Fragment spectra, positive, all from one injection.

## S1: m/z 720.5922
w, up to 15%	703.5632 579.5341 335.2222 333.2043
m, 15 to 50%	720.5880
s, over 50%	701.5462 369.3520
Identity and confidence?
Losses from the precursor: NH3 to 703.5632. [M+NH4]+ of C47H74O4; best candidate, uncertain: CCCCCC(O)C=CC1C(=O)C=CC1CC=CCCCC(=O)OC1CCC2(C)C(=CCC3C2CCC2(C)C(C(C)CCCC(C)C)CCC32)C1. Class: Steroids and steroid derivatives. Retention 8.9 min.
Possible structures for C47H74O4 [M+NH4]+ (probability): CCCCCC(O)C=CC1C(=O)C=CC1CC=CCCCC(=O)OC1CCC2(C)C(=CCC3C2CCC2(C)C(C(C)CCCC(C)C)CCC32)C1: 68% | something else: 32%

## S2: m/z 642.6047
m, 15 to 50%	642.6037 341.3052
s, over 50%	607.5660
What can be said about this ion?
Losses from the precursor: H2O + NH3 to 607.5660. Best ion formula, uncertain: C39H80NO5+. Retention 8.9 min.

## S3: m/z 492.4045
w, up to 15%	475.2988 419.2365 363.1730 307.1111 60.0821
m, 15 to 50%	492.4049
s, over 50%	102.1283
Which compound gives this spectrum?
Best ion formula, uncertain: C30H54NO4+. This scan alone may not settle the call. Retention 9.0 min.

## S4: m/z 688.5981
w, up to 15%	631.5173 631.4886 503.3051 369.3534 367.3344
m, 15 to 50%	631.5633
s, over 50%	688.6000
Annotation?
Tentatively the lipid Cer 42:1;O2 (C42H83NO3, [M+K]+). Another ion of the same compound would help confirm this. Retention 9.0 min.

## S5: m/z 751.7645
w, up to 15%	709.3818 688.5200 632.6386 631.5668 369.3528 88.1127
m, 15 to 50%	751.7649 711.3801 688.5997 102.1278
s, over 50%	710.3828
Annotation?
Low-mass fragments fit 102.1278 C6H16N+, 88.1127 C5H14N+. No formula scored well. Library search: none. Retention 9.0 min.

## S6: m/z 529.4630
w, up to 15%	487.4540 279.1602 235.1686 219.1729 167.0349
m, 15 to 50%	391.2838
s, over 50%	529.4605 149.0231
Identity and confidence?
[M+H]+ of C35H60O3; a weak lead is CCCCCCCCCCCCCCCCCCOC(=O)C=Cc1cc(C(C)(C)C)c(O)c(C(C)(C)C)c1 or something close to it. Retention 9.1 min.
Possible structures for C35H60O3 [M+H]+ (probability): CCCCCCCCCCCCCCCCCCOC(=O)C=Cc1cc(C(C)(C)C)c(O)c(C(C)(C)C)c1: 50% | CCCCCCCCCCCCCCCC(CC)OC(=O)C=Cc1cc(C(C)(C)C)c(O)c(C(C)(C)C)c1: 3% | something else: 47%

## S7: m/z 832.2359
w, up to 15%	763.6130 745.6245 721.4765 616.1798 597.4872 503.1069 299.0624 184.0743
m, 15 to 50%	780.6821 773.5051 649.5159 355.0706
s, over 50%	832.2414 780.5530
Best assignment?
Reads as siloxane background ion. This scan alone may not settle the call. Retention 9.1 min.

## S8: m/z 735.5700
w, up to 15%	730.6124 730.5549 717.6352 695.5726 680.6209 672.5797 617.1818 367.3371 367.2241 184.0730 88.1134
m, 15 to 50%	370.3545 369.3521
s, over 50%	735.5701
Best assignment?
Best ion formula, uncertain: C49H76NaO3+. Another ion of the same compound would help confirm this. Retention 9.2 min.

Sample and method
Source: Mus musculus
Preparation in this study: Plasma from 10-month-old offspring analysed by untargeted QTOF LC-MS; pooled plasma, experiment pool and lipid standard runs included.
Time: 10 months
Material: plasma
Treatment: maternal Mediterranean diet plus BPA
Project: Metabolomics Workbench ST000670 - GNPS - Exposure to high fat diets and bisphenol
